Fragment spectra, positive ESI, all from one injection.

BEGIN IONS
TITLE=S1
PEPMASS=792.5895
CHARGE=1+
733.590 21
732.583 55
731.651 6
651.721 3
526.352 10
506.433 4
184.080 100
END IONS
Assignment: Best ion formula, uncertain: C46H83NO7P+. tR 1200 s.

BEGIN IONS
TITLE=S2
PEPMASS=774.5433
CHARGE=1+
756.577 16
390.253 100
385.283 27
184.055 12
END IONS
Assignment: Ion formula C45H77NO7P+; adduct and structure open. Class: Glycerophospholipids. A better scan would help confirm this. Estimated probability 0.97. tR 1197 s.

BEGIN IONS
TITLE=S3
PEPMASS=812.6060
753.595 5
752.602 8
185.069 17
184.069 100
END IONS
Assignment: Best ion formula, uncertain: C46H85NO8P+. The selected precursor is its M+2 isotope peak. tR 1203 s.

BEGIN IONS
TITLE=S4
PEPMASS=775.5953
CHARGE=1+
775.596 5 precursor
716.522 16 C39H75NO8P+
592.529 65 C37H70NO4+
570.548 53 C35H72NO4+
474.297 7 C24H45NO6P+
272.297 3
184.074 3
146.982 100
END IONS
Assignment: Best ion formula, uncertain: C42H84N2O8P+. A better scan would help confirm this. Estimated probability 0.75. tR 1168 s.

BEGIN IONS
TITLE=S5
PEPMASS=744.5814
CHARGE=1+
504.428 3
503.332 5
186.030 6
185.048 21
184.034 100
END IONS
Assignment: Best ion formula, uncertain: C42H81NO7P+. The selected precursor is its M+2 isotope peak. tR 1202 s.

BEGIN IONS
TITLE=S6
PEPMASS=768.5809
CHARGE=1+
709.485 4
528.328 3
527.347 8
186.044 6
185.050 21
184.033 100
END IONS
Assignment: Best ion formula, uncertain: C44H81NO7P+. The selected precursor is its M+2 isotope peak. tR 1192 s.

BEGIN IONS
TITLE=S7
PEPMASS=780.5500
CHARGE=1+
780.551 10 precursor
721.478 29 C39H71NaO8P+
597.485 100
575.504 46
465.238 6 C23H39NaO6P+
184.074 15
146.982 84 C2H5NaO4P+
END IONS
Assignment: C42H80NNaO8P+; most likely C42H80NO8P as [M+Na]+. No structure assigned. Estimated probability 0.83. tR 1162 s.

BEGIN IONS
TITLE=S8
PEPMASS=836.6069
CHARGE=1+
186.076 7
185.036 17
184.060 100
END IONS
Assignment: Tentatively the lipid PC 40:6 (C48H84NO8P, [M+H]+). The selected precursor is its M+2 isotope peak. Estimated probability 0.61. tR 1218 s.

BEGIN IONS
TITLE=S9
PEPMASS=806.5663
806.568 35 precursor
747.494 56 C41H73NaO8P+
623.502 100
601.520 27 C39H69O4+
184.074 7
146.982 51 C2H5NaO4P+
END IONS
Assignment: Best ion formula, uncertain: C44H82NNaO8P+. Estimated probability 0.74. tR 1153 s.

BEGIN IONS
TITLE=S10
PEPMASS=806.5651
806.568 33 precursor
747.494 57 C41H73NaO8P+
623.502 100
601.519 24
146.982 44 C2H5NaO4P+
END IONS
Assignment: Likely the lipid PC 36:3 (C44H82NO8P, [M+Na]+). Estimated probability 0.83. tR 1176 s.

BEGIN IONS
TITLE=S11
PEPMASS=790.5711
790.573 19 precursor
731.499 100 C41H73NaO7P+
607.507 35
585.525 15 C39H69O3+
146.982 13 C2H5NaO4P+
END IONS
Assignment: C44H82NNaO7P+; most likely C44H82NO7P as [M+Na]+. No structure assigned. Estimated probability 0.77. tR 1203 s.

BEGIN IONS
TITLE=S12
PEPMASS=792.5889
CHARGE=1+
733.630 15
732.635 25
651.771 9
184.075 100 C12H10NO+
END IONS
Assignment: Likely the lipid PC O-38:6 (C46H82NO7P, [M+H]+). A better scan would help confirm this. Estimated probability 0.79. tR 1174 s.

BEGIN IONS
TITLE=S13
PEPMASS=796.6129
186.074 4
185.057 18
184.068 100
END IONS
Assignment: Best ion formula, uncertain: C46H85NO7P+. The selected precursor is its M+2 isotope peak. tR 1216 s.

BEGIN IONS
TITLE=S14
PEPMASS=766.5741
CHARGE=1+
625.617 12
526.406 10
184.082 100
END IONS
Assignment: Best ion formula, uncertain: C44H81NO7P+. A better scan would help confirm this. tR 1191 s.

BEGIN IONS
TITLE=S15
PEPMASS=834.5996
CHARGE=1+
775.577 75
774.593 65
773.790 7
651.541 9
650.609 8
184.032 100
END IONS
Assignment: Best ion formula, uncertain: C48H85NO8P+. A better scan would help confirm this. tR 1205 s.

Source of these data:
Instrument: LTQ Velos ETD
This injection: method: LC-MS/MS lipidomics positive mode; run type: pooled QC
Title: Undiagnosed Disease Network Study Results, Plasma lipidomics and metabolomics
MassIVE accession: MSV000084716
